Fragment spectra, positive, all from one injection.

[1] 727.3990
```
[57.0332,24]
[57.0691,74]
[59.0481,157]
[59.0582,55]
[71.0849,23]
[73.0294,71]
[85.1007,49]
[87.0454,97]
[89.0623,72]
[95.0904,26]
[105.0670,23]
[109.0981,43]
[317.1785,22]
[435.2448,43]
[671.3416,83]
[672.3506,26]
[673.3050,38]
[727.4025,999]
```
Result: Neutral losses: C4H8 to 671.3416. Low-mass fragments fit 87.0454 C4H7O2+, 85.1007 C6H13+, 73.0294 C3H5O2+, 71.0849 C5H11+, 59.0481 C3H7O+, 57.0691 C4H9+, 57.0332 C3H5O+. No formula scored well. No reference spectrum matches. It comes off at 2.8 min.

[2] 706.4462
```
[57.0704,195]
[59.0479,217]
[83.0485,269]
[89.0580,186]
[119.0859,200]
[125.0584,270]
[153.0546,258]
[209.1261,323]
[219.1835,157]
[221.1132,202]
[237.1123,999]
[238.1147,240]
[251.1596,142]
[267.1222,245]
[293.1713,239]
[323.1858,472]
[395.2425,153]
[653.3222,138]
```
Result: Low-mass fragments fit 119.0859 C9H11+, 89.0580 C4H9O2+, 59.0479 C3H7O+, 57.0704 C4H9+. No formula scored well. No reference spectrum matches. It comes off at 2.7 min.

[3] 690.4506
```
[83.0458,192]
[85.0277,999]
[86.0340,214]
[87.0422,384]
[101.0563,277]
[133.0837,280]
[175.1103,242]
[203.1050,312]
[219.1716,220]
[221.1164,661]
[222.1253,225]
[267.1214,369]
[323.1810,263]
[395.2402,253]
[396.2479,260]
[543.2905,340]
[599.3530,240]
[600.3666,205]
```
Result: Low-mass fragments fit 87.0422 C4H7O2+. No formula scored well. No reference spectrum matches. It comes off at 2.8 min.

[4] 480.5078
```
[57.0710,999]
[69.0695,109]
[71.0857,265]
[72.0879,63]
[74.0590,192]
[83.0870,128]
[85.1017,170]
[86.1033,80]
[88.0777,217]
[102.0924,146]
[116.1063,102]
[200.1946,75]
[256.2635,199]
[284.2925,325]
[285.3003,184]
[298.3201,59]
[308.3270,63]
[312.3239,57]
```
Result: Low-mass fragments fit 102.0924 C5H12NO+, 85.1017 C6H13+, 74.0590 C3H8NO+, 71.0857 C5H11+, 69.0695 C5H9+, 57.0710 C4H9+. Ranked ion formulas (unconfirmed): C32H66NO+ (69% of fragment height). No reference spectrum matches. It comes off at 3.1 min.

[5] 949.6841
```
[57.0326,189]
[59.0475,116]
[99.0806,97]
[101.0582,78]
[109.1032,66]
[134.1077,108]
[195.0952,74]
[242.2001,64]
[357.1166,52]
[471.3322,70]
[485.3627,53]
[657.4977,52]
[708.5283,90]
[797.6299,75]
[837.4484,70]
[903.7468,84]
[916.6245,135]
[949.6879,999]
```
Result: Low-mass fragments fit 59.0475 C3H7O+, 57.0326 C3H5O+. No formula scored well. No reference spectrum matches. It comes off at 3.7 min.

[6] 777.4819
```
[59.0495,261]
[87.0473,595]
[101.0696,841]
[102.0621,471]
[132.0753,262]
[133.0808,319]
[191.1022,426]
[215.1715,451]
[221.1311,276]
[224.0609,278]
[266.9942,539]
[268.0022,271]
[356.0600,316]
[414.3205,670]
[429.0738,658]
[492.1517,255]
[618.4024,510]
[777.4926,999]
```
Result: Low-mass fragments fit 101.0696 C4H9N2O+, 59.0495 C3H7O+. No formula scored well. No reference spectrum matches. It comes off at 3.3 min.

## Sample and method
Organism or sample type: Antarctic bacteria
MS platform: Agilent QTOF
Study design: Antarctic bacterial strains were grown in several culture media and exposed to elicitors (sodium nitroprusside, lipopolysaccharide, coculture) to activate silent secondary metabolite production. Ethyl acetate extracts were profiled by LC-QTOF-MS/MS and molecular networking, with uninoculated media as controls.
Treatment: sodium nitroprusside (SNP)
Project: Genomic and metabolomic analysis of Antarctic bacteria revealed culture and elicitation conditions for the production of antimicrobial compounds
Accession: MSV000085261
